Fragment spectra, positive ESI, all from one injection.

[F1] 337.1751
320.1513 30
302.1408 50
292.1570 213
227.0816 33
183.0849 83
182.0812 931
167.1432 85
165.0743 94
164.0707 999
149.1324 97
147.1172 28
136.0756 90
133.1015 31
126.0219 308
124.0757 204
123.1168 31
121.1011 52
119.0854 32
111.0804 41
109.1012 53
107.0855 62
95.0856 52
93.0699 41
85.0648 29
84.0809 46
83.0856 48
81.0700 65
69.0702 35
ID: Ion formula probably C17H25N2O5+. This scan alone may not settle the call. Eluted at 170 s.
Peak assignments: 182.0812 C9H12NO3+ (C8H13NO2 lost); 167.1432 C11H19O+ (C6H6N2O4 lost); 164.0707 C9H10NO2+ (C8H15NO3 lost); 149.1324 C11H17+ (C6H8N2O5 lost); 136.0756 C8H10NO+; 124.0757 C7H10NO+; 111.0804 C7H11O+; 109.1012 C8H13+; 107.0855 C8H11+; 95.0856 C7H11+; 93.0699 C7H9+; 84.0809 C5H10N+; 83.0856 C6H11+; 81.0700 C6H9+

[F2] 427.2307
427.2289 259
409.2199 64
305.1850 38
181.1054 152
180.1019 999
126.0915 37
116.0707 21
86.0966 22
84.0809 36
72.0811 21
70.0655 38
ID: Ion formula probably C18H31N6O6+. The call may need more than this one scan. Eluted at 170 s.
Peak assignments: 427.2289 precursor; 409.2199 C18H29N6O5+ (H2O lost); 180.1019 C10H14NO2+

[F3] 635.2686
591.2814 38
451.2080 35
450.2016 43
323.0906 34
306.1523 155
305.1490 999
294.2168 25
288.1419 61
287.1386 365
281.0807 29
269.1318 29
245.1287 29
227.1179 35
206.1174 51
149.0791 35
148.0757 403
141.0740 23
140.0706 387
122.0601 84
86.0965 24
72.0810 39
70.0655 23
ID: C33H39N4O9+; most likely C33H38N4O9 as [M+H]+. No structure assigned. This scan alone may not settle the call. Eluted at 171 s.
Peak assignments: 450.2016 C25H28N3O5+ (C8H11NO4 lost); 305.1490 C16H21N2O4+; 287.1386 C16H19N2O3+; 206.1174 C12H16NO2+; 148.0757 C9H10NO+; 140.0706 C7H10NO2+; 122.0601 C7H8NO+

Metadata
Species: Mus musculus
MS platform: Q Exactive
Study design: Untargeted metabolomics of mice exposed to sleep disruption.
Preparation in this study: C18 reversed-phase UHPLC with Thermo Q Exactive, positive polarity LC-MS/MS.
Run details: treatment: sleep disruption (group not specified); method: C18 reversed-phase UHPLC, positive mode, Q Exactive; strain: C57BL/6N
Study: ONR MouseStudy
Keywords: Sleep disruption
